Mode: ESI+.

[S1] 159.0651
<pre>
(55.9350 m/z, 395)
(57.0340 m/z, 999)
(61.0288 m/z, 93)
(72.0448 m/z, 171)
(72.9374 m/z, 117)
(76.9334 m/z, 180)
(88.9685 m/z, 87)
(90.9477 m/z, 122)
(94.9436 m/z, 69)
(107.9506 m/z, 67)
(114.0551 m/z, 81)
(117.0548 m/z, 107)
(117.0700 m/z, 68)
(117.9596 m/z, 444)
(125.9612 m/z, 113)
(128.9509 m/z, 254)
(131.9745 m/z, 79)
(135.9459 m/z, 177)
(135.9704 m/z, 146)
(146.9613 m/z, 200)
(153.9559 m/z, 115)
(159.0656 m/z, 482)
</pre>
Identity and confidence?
Tentative composition C7H11O4+. Observed at 4.8 min.

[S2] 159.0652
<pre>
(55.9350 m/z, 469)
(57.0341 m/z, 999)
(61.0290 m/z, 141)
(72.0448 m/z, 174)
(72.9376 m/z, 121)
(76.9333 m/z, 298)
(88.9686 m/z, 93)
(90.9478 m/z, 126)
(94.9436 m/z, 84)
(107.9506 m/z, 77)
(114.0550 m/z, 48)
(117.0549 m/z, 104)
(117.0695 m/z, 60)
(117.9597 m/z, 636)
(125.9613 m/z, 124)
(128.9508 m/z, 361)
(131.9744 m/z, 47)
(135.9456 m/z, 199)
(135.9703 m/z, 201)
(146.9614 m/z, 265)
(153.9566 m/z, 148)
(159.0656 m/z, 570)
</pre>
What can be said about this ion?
Tentative composition C7H11O4+. Possibly formed in the source. Observed at 5.4 min.

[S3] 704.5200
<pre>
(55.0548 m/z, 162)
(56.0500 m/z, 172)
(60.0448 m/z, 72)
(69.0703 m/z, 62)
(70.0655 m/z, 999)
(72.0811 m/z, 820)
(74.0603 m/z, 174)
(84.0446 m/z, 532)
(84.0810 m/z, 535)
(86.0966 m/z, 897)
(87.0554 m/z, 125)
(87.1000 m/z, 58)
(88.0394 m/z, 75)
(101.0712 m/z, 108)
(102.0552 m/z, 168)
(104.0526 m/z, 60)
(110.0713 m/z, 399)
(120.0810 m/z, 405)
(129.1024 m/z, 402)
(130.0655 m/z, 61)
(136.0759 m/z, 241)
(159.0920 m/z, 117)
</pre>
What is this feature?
Low-mass fragments fit 159.0920 C10H11N2+, 136.0759 C8H10NO+, 130.0655 C9H8N+, 129.1024 C6H13N2O+, 120.0810 C8H10N+, 110.0713 C5H8N3+, 102.0552 C4H8NO2+, 101.0712 C4H9N2O+, 88.0394 C3H6NO2+, 87.0554 C3H7N2O+, 86.0966 C5H12N+, 84.0810 C5H10N+, 84.0446 C4H6NO+, 74.0603 C3H8NO+, 72.0811 C4H10N+, 70.0655 C4H8N+, 69.0703 C5H9+, 60.0448 C2H6NO+, 56.0500 C3H6N+, 55.0548 C4H7+. Commonly read as 136.0759 (tyrosine immonium), 120.0810 (phenylalanine immonium), 110.0713 (histidine immonium), though other structures fit. Observed at 4.6 min.

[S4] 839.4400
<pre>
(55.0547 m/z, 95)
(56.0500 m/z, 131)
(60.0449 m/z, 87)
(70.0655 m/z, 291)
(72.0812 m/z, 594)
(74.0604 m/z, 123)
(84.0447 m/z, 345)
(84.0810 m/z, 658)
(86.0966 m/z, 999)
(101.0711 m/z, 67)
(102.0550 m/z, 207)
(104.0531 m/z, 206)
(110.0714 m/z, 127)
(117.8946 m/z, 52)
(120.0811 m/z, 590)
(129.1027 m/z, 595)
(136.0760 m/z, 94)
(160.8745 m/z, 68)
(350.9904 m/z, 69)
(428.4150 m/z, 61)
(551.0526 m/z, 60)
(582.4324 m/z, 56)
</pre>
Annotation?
Low-mass fragments fit 136.0760 C8H10NO+, 129.1027 C6H13N2O+, 120.0811 C8H10N+, 110.0714 C5H8N3+, 102.0550 C4H8NO2+, 101.0711 C4H9N2O+, 86.0966 C5H12N+, 84.0810 C5H10N+, 84.0447 C4H6NO+, 74.0604 C3H8NO+, 72.0812 C4H10N+, 70.0655 C4H8N+, 60.0449 C2H6NO+, 56.0500 C3H6N+, 55.0547 C4H7+. Commonly read as 120.0811 (phenylalanine immonium), 86.0966 (leucine or isoleucine immonium), 84.0810 (lysine or pipecolate immonium), though other structures fit. Observed at 4.5 min.

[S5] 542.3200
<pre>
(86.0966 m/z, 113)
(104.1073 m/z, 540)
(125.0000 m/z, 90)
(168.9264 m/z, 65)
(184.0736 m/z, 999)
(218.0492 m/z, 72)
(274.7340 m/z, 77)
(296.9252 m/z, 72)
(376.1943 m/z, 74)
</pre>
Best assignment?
Tentative composition C26H50NNaO7P+. This scan alone may not settle the call. (p = 0.65). Observed at 5.7 min.
Peaks:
  86.0966 C5H12N+
  104.1073 C5H14NO+

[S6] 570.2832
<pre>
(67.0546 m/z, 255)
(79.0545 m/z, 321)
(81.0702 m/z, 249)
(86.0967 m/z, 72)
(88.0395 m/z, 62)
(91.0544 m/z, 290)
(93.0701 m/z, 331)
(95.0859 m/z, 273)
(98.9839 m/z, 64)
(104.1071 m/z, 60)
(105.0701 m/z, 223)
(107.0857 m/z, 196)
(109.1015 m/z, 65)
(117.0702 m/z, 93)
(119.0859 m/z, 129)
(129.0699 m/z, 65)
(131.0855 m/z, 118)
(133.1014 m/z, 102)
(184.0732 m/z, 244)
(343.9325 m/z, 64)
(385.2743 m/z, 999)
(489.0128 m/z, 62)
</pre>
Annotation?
Likely the lipid LPS 22:6 (C28H44NO9P, [M+H]+). (p = 0.85). Observed at 5.8 min.
Peaks:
  67.0546 C5H7+
  79.0545 C6H7+
  81.0702 C6H9+
  86.0967 C5H12N+
  88.0395 C3H6NO2+
  91.0544 C7H7+
  93.0701 C7H9+
  95.0859 C7H11+
  98.9839 H4O4P+
  104.1071 C5H14NO+
  105.0701 C8H9+
  107.0857 C8H11+
  109.1015 C8H13+
  117.0702 C9H9+
  119.0859 C9H11+
  129.0699 C10H9+
  131.0855 C10H11+
  133.1014 C10H13+
  184.0732 C5H15NO4P+
  385.2743 C25H37O3+

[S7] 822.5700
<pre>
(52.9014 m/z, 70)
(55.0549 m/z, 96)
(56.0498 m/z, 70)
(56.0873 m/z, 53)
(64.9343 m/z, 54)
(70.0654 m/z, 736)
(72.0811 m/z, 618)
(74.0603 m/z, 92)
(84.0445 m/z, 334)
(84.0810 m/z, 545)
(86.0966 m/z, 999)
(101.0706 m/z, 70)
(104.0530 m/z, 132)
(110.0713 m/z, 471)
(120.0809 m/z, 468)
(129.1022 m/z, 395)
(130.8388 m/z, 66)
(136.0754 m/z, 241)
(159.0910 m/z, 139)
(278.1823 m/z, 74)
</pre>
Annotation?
Low-mass fragments fit 136.0754 C8H10NO+, 129.1022 C6H13N2O+, 120.0809 C8H10N+, 110.0713 C5H8N3+, 86.0966 C5H12N+, 84.0810 C5H10N+, 84.0445 C4H6NO+, 74.0603 C3H8NO+, 72.0811 C4H10N+, 70.0654 C4H8N+, 56.0498 C3H6N+. Commonly read as 136.0754 (tyrosine immonium), 120.0809 (phenylalanine immonium), 110.0713 (histidine immonium), though other structures fit. Observed at 5.2 min.

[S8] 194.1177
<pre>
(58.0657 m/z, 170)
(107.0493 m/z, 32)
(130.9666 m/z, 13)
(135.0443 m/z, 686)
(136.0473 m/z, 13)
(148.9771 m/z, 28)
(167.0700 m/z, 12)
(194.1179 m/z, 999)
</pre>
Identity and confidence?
Tentatively (4-carboxyphenyl)methyl-trimethylazanium, C[N+](C)(C)Cc1ccc(C(=O)O)cc1 (C11H16NO2, [M]+). (p = 0.58). Observed at 5.6 min.
Possible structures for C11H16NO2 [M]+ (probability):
  (4-carboxyphenyl)methyl-trimethylazanium, C[N+](C)(C)Cc1ccc(C(=O)O)cc1, p=0.58
  (3-carboxyphenyl)methyl-trimethylazanium, C[N+](C)(C)Cc1cccc(C(=O)O)c1, p=0.06
  not listed, p=0.36
Peaks:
  58.0657 C3H8N+
  107.0493 C7H7O+ (loss of C4H9NO)
  135.0443 C8H7O2+ (loss of C3H9N)
  194.1179 precursor

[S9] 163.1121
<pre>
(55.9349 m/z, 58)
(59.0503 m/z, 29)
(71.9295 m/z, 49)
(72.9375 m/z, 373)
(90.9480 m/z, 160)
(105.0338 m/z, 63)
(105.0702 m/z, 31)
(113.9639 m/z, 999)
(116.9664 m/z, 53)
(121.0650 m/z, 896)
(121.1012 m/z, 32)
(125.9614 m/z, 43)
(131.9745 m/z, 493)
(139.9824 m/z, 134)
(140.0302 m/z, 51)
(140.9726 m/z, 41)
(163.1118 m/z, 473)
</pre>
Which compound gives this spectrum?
Reads as inorganic or metal-containing ion. (p = 0.80). Observed at 5.5 min.

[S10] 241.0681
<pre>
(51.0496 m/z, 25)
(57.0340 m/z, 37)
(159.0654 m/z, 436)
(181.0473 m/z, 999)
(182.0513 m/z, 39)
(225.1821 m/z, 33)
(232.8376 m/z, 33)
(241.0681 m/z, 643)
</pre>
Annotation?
Tentatively triacetin, CC(=O)OCC(COC(C)=O)OC(C)=O (C9H14O6, [M+Na]+). Likely class: Glycerolipids. (p = 0.69). Observed at 4.4 min.
Possible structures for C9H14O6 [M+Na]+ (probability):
  triacetin, CC(=O)OCC(COC(C)=O)OC(C)=O, p=0.69
  not listed, p=0.31
Peaks:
  159.0654 C7H11O4+ (loss of C2H3NaO2)
  181.0473 C7H10NaO4+ (loss of C2H4O2)
  241.0681 precursor

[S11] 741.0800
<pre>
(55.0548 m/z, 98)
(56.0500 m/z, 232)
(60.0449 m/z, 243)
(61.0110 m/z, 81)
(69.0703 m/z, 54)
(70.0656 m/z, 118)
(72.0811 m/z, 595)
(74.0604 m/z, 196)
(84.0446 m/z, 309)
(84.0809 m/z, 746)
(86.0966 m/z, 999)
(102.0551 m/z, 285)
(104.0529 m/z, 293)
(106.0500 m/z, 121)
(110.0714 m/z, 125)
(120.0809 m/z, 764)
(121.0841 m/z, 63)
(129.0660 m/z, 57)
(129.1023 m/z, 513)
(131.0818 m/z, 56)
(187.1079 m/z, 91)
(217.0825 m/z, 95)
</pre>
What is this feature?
Low-mass fragments fit 131.0818 C5H11N2O2+, 129.1023 C6H13N2O+, 129.0660 C5H9N2O2+, 120.0809 C8H10N+, 110.0714 C5H8N3+, 106.0500 C3H8NO3+, 102.0551 C4H8NO2+, 86.0966 C5H12N+, 84.0809 C5H10N+, 84.0446 C4H6NO+, 74.0604 C3H8NO+, 72.0811 C4H10N+, 70.0656 C4H8N+, 69.0703 C5H9+, 60.0449 C2H6NO+, 56.0500 C3H6N+, 55.0548 C4H7+. Commonly read as 120.0809 (phenylalanine immonium), 86.0966 (leucine or isoleucine immonium), 84.0809 (lysine or pipecolate immonium), though other structures fit. Observed at 4.4 min.

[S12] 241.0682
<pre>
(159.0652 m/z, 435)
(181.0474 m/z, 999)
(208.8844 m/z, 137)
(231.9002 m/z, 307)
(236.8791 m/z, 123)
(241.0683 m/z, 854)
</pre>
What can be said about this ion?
[M+Na]+ of C9H14O6, probably triacetin, CC(=O)OCC(COC(C)=O)OC(C)=O. (p = 0.90). Observed at 5.4 min.
Possible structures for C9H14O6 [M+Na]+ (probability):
  triacetin, CC(=O)OCC(COC(C)=O)OC(C)=O, p=0.90
  not listed, p=0.10
Peaks:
  159.0652 C7H11O4+ (loss of C2H3NaO2)
  181.0474 C7H10NaO4+ (loss of C2H4O2)
  241.0683 precursor

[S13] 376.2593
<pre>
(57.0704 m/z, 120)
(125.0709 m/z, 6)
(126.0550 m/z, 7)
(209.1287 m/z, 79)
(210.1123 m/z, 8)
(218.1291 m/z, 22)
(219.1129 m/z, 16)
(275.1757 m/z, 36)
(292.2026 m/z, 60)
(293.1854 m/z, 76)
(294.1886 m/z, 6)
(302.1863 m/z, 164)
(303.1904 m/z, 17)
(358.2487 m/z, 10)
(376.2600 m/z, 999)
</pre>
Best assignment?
[M+H]+ of C21H33N3O3, probably CC(C)(C)C(=O)Nc1cc(NC(=O)C(C)(C)C)cc(NC(=O)C(C)(C)C)c1. Likely class: Benzene and substituted derivatives. (p = 0.74). Observed at 5.2 min.
Possible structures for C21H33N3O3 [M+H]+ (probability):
  CC(C)(C)C(=O)Nc1cc(NC(=O)C(C)(C)C)cc(NC(=O)C(C)(C)C)c1, p=0.74
  not listed, p=0.26
Peaks:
  57.0704 C4H9+ from *C(C)(C)C
  126.0550 C6H8NO2+
  209.1287 C11H17N2O2+
  210.1123 C11H16NO3+
  218.1291 C12H16N3O+
  219.1129 C12H15N2O2+
  275.1757 C16H23N2O2+ from *c1cc(NC(=O)C(C)(C)C)cc(NC(=O)C(C)(C)C)c1
  292.2026 C16H26N3O2+ from *Nc1cc(NC(=O)C(C)(C)C)cc(NC(=O)C(C)(C)C)c1
  302.1863 C17H24N3O2+ (loss of C4H10O)
  358.2487 C21H32N3O2+ (loss of H2O)
  376.2600 precursor

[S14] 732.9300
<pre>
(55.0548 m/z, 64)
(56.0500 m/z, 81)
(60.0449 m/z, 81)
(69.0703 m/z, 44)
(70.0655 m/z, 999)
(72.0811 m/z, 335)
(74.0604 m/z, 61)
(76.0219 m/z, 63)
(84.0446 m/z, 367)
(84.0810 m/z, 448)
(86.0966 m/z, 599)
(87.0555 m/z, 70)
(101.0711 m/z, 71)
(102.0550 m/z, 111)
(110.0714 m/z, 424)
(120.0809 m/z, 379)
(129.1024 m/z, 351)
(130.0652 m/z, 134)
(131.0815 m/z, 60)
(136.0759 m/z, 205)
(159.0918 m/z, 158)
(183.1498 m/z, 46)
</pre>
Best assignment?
Low-mass fragments fit 159.0918 C10H11N2+, 136.0759 C8H10NO+, 131.0815 C5H11N2O2+, 130.0652 C9H8N+, 129.1024 C6H13N2O+, 120.0809 C8H10N+, 110.0714 C5H8N3+, 102.0550 C4H8NO2+, 101.0711 C4H9N2O+, 87.0555 C3H7N2O+, 86.0966 C5H12N+, 84.0810 C5H10N+, 84.0446 C4H6NO+, 74.0604 C3H8NO+, 72.0811 C4H10N+, 70.0655 C4H8N+, 60.0449 C2H6NO+, 56.0500 C3H6N+. Commonly read as 159.0918 (tryptophan immonium), 136.0759 (tyrosine immonium), 120.0809 (phenylalanine immonium), though other structures fit. Observed at 4.6 min.

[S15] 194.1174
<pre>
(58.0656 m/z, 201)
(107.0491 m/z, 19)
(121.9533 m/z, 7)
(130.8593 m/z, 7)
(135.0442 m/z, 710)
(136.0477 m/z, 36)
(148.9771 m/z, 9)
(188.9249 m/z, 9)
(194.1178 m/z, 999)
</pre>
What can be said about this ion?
Tentatively (4-carboxyphenyl)methyl-trimethylazanium, C[N+](C)(C)Cc1ccc(C(=O)O)cc1 (C11H16NO2, [M]+). (p = 0.58). Observed at 5.1 min.
Possible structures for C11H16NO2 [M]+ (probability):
  (4-carboxyphenyl)methyl-trimethylazanium, C[N+](C)(C)Cc1ccc(C(=O)O)cc1, p=0.58
  (3-carboxyphenyl)methyl-trimethylazanium, C[N+](C)(C)Cc1cccc(C(=O)O)c1, p=0.06
  not listed, p=0.36
Peaks:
  58.0656 C3H8N+
  135.0442 C8H7O2+ (loss of C3H9N)
  194.1178 precursor

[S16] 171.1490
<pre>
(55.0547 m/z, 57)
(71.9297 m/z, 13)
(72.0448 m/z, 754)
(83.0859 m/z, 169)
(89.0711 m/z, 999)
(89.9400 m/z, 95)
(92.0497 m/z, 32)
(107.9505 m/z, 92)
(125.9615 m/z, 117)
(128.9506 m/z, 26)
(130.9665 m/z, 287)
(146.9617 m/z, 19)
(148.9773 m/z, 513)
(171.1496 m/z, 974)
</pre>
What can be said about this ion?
Tentatively 3-Cyclohexyl-1,1-dimethylurea, CN(C)C(=O)NC1CCCCC1 or a related isomer (C9H18N2O, [M+H]+). (p = 0.65). Observed at 5.5 min.
Possible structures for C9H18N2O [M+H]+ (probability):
  3-Cyclohexyl-1,1-dimethylurea, CN(C)C(=O)NC1CCCCC1, p=0.35
  not listed, p=0.65
Peaks:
  55.0547 C4H7+
  72.0448 C3H6NO+ (loss of C6H13N)
  83.0859 C6H11+ (loss of C3H8N2O)
  89.0711 C3H9N2O+ (loss of C6H10)
  171.1496 precursor

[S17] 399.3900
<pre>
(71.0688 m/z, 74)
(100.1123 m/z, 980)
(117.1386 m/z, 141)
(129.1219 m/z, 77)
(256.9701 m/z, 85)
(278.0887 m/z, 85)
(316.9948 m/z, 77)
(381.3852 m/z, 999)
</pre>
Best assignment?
Low-mass fragments fit 117.1386 C6H17N2+, 100.1123 C6H14N+. Observed at 5.4 min.

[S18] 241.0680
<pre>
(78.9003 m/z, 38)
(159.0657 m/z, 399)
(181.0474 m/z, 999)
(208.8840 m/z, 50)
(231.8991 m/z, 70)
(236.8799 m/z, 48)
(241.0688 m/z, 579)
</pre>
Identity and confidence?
[M+Na]+ of C9H14O6, probably triacetin, CC(=O)OCC(COC(C)=O)OC(C)=O. (p = 0.90). Observed at 4.9 min.
Possible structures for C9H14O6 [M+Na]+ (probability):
  triacetin, CC(=O)OCC(COC(C)=O)OC(C)=O, p=0.90
  not listed, p=0.10
Peaks:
  159.0657 C7H11O4+ (loss of C2H3NaO2)
  181.0474 C7H10NaO4+ (loss of C2H4O2)
  241.0688 precursor

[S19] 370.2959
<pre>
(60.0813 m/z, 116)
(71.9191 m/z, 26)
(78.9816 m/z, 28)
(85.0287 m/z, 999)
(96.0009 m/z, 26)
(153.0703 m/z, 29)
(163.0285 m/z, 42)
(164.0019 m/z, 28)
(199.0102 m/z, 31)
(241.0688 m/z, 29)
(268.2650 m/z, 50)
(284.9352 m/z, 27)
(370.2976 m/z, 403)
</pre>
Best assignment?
Ion C21H40NO4+, likely [M]+ of C21H40NO4; structure open. Likely class: Fatty Acyls. (p = 0.78). Observed at 5.5 min.
Peaks:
  60.0813 C3H10N+
  85.0287 C4H5O2+
  370.2976 precursor

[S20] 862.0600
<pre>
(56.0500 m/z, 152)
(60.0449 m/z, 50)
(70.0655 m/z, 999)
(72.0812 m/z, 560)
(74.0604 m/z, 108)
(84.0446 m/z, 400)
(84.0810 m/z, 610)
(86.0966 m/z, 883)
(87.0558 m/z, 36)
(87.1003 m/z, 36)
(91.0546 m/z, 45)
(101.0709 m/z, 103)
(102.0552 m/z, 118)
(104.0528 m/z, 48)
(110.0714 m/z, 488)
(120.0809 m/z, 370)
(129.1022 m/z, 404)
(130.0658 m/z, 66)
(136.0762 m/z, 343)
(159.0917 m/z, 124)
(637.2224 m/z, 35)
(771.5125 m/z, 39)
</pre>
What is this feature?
Low-mass fragments fit 159.0917 C10H11N2+, 136.0762 C8H10NO+, 130.0658 C9H8N+, 129.1022 C6H13N2O+, 120.0809 C8H10N+, 110.0714 C5H8N3+, 102.0552 C4H8NO2+, 101.0709 C4H9N2O+, 86.0966 C5H12N+, 84.0810 C5H10N+, 84.0446 C4H6NO+, 74.0604 C3H8NO+, 72.0812 C4H10N+, 70.0655 C4H8N+, 56.0500 C3H6N+. Commonly read as 136.0762 (tyrosine immonium), 120.0809 (phenylalanine immonium), 110.0714 (histidine immonium), though other structures fit. Observed at 4.9 min.

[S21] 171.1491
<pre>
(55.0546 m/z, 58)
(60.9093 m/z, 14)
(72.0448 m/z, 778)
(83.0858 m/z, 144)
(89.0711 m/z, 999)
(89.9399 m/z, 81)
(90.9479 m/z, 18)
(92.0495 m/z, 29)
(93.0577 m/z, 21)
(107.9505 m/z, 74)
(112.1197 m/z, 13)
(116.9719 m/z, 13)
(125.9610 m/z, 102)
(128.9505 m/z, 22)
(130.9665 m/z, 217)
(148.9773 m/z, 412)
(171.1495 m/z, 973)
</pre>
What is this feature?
Tentatively 3-Cyclohexyl-1,1-dimethylurea, CN(C)C(=O)NC1CCCCC1 or a related isomer (C9H18N2O, [M+H]+). (p = 0.64). Observed at 5.0 min.
Possible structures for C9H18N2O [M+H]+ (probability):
  3-Cyclohexyl-1,1-dimethylurea, CN(C)C(=O)NC1CCCCC1, p=0.35
  not listed, p=0.65
Peaks:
  55.0546 C4H7+
  72.0448 C3H6NO+ (loss of C6H13N)
  83.0858 C6H11+ (loss of C3H8N2O)
  89.0711 C3H9N2O+ (loss of C6H10)
  171.1495 precursor

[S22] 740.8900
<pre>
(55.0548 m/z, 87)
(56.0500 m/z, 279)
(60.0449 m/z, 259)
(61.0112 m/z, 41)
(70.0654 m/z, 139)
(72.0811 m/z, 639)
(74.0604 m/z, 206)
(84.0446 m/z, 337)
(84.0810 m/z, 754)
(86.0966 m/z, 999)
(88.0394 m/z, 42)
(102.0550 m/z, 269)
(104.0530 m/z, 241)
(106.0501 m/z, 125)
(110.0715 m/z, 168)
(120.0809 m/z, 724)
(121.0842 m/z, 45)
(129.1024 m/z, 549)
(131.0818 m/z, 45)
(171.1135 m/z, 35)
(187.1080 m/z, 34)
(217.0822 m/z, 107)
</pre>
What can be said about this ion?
Low-mass fragments fit 129.1024 C6H13N2O+, 120.0809 C8H10N+, 110.0715 C5H8N3+, 106.0501 C3H8NO3+, 102.0550 C4H8NO2+, 86.0966 C5H12N+, 84.0810 C5H10N+, 84.0446 C4H6NO+, 74.0604 C3H8NO+, 72.0811 C4H10N+, 70.0654 C4H8N+, 60.0449 C2H6NO+, 56.0500 C3H6N+. Commonly read as 120.0809 (phenylalanine immonium), 110.0715 (histidine immonium), 86.0966 (leucine or isoleucine immonium), though other structures fit. Observed at 4.3 min.

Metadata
Organism or sample type: Mus musculus
Instrument: Q Exactive
Study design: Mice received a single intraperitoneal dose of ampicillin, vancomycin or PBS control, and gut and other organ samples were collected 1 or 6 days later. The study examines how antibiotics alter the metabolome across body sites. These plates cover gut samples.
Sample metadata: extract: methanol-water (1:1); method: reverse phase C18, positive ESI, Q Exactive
Dataset: ABX 3D Mouse Plates 1-16
Accession: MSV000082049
